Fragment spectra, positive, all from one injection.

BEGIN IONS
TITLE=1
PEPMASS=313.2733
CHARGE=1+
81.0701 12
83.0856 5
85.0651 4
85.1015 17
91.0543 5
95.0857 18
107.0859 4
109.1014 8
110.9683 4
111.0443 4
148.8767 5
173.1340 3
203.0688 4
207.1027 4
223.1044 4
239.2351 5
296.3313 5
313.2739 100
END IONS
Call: Ion formula C19H37O3+; adduct and structure open. (p = 0.99). Observed at 5.6 min.
Peak assignments: m/z 81.0701 C6H9+; m/z 83.0856 C6H11+; m/z 85.0651 C5H9O+; m/z 85.1015 C6H13+; m/z 91.0543 C7H7+; m/z 95.0857 C7H11+; m/z 107.0859 C8H11+; m/z 109.1014 C8H13+; m/z 111.0443 C6H7O2+; m/z 313.2739 precursor

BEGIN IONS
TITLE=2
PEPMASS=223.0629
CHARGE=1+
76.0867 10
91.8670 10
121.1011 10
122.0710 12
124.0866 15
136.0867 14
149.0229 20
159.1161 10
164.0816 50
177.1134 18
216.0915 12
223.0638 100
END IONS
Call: Not annotated. Observed at 6.8 min.

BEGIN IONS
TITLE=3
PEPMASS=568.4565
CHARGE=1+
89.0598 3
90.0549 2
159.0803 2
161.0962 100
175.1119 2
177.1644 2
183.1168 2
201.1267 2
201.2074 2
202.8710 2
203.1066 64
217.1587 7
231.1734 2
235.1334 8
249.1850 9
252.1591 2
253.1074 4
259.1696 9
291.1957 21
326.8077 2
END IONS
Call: Ion formula probably C33H62NO6+. (p = 0.51). Observed at 6.3 min.
Peak assignments: m/z 161.0962 C11H13O+; m/z 203.1066 C13H15O2+; m/z 217.1587 C15H21O+; m/z 235.1334 C14H19O3+; m/z 249.1850 C16H25O2+; m/z 259.1696 C17H23O2+; m/z 291.1957 C18H27O3+

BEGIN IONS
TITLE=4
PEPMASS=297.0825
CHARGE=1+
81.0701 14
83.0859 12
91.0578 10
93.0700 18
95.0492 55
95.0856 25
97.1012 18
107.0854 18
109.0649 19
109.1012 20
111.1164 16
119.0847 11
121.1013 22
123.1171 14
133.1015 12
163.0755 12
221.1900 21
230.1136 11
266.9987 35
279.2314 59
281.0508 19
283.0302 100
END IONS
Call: Unknown. Observed at 6.0 min.

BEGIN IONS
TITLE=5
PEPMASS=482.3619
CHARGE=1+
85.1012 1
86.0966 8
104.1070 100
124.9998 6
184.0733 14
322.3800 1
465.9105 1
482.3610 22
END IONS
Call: Probably LPC O-16:0, C24H52NO6P, as [M+H]+. (p = 0.84). Observed at 5.5 min.
Peak assignments: m/z 86.0966 C5H12N+; m/z 104.1070 C5H14NO+; m/z 124.9998 C2H6O4P+; m/z 184.0733 C5H15NO4P+; m/z 482.3610 precursor

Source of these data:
Mass spectrometer: Q Exactive
Run type: blank
Method: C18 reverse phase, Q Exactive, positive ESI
Study: Lab ETNP 2017 and 2018
MassIVE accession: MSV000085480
